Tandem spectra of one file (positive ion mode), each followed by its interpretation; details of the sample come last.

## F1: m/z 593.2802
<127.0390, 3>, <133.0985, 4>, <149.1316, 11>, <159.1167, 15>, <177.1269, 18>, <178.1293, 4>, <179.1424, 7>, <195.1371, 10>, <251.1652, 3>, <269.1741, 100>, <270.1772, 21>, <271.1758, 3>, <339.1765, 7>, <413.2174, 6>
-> Mass differences fit C12H20O10 to 269.1741. By mass alone: 159.1167 C12H15+. No confident formula. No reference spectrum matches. RT 266 s.

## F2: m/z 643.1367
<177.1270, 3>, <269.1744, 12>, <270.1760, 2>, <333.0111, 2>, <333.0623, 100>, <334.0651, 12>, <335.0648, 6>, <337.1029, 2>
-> Ion formula probably C24H28N8NaO8S2+. (p = 0.79). RT 264 s.

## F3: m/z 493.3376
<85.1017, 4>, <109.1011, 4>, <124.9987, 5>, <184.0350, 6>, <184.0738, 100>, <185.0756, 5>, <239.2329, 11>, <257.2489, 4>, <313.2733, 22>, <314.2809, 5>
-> Mass differences fit C6H12O6 to 313.2733. Formula candidates: C26H45N4O5+ (score 0.10, explains 83%). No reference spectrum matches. RT 417 s.

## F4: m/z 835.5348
<95.0849, 2>, <109.1012, 2>, <123.1167, 3>, <137.1310, 2>, <239.2360, 7> = C16H31O+, <263.2367, 5> = C18H31O+, <313.2740, 5> = C19H37O3+, <337.2729, 2>, <573.4884, 14> = C37H65O4+, <574.4914, 5>, <575.5042, 100> = C37H67O4+, <576.5076, 45>, <577.5101, 8>
-> Tentatively the lipid PI 34:2 (C43H79O13P, [M+H]+). (p = 0.63). RT 436 s.

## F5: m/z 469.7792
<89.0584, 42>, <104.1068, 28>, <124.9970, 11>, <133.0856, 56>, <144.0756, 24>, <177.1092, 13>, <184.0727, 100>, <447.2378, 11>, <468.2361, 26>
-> By mass alone: 144.0756 C5H10N3O2+, 104.1068 C5H14NO+, 89.0584 C4H9O2+. Often a marker: 104.1068 (choline), 89.0584 (polyethylene glycol unit); isomers are possible. No confident formula. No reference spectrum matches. RT 259 s.

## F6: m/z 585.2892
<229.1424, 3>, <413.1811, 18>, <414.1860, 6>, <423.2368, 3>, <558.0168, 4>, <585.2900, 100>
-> Mass differences fit C6H10O5 to 423.2368. Formula candidates: C29H45O12+ (score 0.14, explains 84%). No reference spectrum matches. RT 319 s.

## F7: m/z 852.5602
<227.1252, 2>, <239.2386, 2>, <263.2371, 3>, <283.0183, 39>, <284.0202, 2>, <313.2733, 2>, <337.2746, 2>, <573.4868, 12> = C37H65O4+, <574.4901, 6>, <575.5038, 100> = C37H67O4+, <576.5068, 42>, <577.5143, 7> = C37H69O4+, <597.4821, 2>
-> Ion formula probably C43H83NO13P+. (p = 0.54). RT 439 s.

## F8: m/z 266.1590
<104.1071, 87> = C5H14NO+ (loss of C6H10O5), <105.1105, 8>, <119.0187, 3>, <143.0186, 3>, <145.0341, 2>, <155.0194, 7>, <161.0316, 5>, <173.0297, 9>, <174.0311, 3>, <175.0295, 2>, <185.0291, 5>, <245.0492, 4>, <266.1591, 100> = precursor
-> [M]+ of C11H24NO6; a weak lead is C[N+](C)(C)CCOC1OC(CO)C(O)C(O)C1O or something close to it. This scan alone may not settle the call. (p = 0.58). RT 14 s.
Ranked candidates for C11H24NO6 [M]+: C[N+](C)(C)CCOC1OC(CO)C(O)C(O)C1O (58%) | C[N+](C)(C)CCOCC1OC(O)C(O)C(O)C1O (4%) | something else (38%)

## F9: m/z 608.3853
<87.0450, 8> = C4H7O2+, <89.0603, 38> = C4H9O2+, <131.0678, 5>, <133.0854, 100> = C6H13O3+, <134.0849, 7>, <175.0980, 7>, <177.1131, 33> = C8H17O4+, <221.1343, 10>, <321.1301, 7>, <591.3578, 27> = C26H55O14+ (loss of NH3), <592.3612, 9>, <608.3842, 11> = precursor
-> [M+NH4]+ of C26H54O14, probably HO-PEG13-OH, OCCOCCOCCOCCOCCOCCOCCOCCOCCOCCOCCOCCOCCO. (p = 0.84). RT 234 s.
Ranked candidates for C26H54O14 [M+NH4]+: HO-PEG13-OH, OCCOCCOCCOCCOCCOCCOCCOCCOCCOCCOCCOCCOCCO (84%) | something else (16%)

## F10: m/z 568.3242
<104.1072, 18> = C5H14NO+, <184.0731, 100>, <185.0782, 8>, <222.0880, 9> = C8H17NO4P+, <239.0925, 5> = C12H15O5+, <256.0950, 15>, <299.1139, 11>, <312.1190, 30> = C11H23NO7P+, <313.1264, 5>, <326.1360, 9> = C12H25NO7P+, <327.1370, 4>, <368.1816, 6> = C15H31NO7P+, <369.1881, 5>, <423.2392, 22> = C23H35O7+ (loss of C3H16NO3P)
-> Tentatively the lipid PC 18:1;O2 (C26H50NO10P, [M+H]+). (p = 0.59). RT 386 s.

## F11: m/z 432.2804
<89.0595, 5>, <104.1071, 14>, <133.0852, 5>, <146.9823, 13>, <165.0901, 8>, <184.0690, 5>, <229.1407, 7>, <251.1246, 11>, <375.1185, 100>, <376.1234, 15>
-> Ion formula probably C18H42NO10+. This scan alone may not settle the call. Some main peaks are unassigned, so the spectrum may be mixed. RT 211 s.

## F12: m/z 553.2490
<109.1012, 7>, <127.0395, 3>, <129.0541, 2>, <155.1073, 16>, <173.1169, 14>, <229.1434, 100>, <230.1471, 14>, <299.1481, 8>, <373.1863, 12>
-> Mass differences fit C6H12O6 to 373.1863, C12H20O10 to 229.1434. By mass alone: 155.1073 C9H15O2+, 109.1012 C8H13+. No confident formula. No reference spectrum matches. RT 214 s.

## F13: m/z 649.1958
<127.0374, 1> = C4H8NaO3+, <141.0563, 1>, <145.0481, 2>, <236.0437, 1>, <242.0531, 2> = C12H11NaO4+•, <252.0589, 2> = C10H13NaO6+•, <263.0625, 1>, <317.0715, 1> = C9H17O12+, <333.0834, 12> = C13H17O10+, <334.0832, 1> = C20H14O5+•, <347.0976, 1> = C14H19O10+, <487.1426, 1>, <509.1495, 3>, <649.1945, 100> = precursor
-> [M+Na]+ of C25H38O18; a weak lead is COc1cc(OC2OC(COC3OC(COC4OC(CO)C(O)C(O)C4O)C(O)C(O)C3O)C(O)C(O)C2O)ccc1O or something close to it. (p = 0.51). RT 27 s.

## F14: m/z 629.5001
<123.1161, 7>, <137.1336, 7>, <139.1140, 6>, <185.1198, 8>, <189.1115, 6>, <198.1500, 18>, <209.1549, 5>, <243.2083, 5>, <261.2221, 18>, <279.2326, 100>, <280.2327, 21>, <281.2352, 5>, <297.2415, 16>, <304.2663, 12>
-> By mass alone: 123.1161 C9H15+. No confident formula. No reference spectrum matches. RT 384 s.

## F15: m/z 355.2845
<81.0695, 41> = C6H9+, <93.0696, 25> = C7H9+, <95.0853, 81> = C7H11+, <107.0874, 29>, <109.1012, 69> = C8H13+, <121.1010, 34> = C9H13+, <123.1156, 28> = C9H15+, <133.1001, 44> = C10H13+, <135.1174, 27> = C10H15+, <137.1297, 28>, <147.1157, 26> = C11H15+, <161.1326, 31> = C12H17+ (loss of C9H22O4), <245.2266, 51> = C18H29+ (loss of C3H10O4), <263.2366, 100> = C18H31O+ (loss of C3H8O3)
-> C21H39O4+; most likely C21H38O4 as [M+H]+. No structure assigned. (p = 0.94). RT 404 s.

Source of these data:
Source given for the study: food metagenome
Mass spectrometer: maXis
Food category: food_source_plant
Extract: ethanol-water (19:1)
Method: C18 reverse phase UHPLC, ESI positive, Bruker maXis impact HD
Material: Grain_mixtures_zoo_foods_corn_base
Setting: solid material, frozen
Dataset: GFOP - Food - Beverage - Data set 1
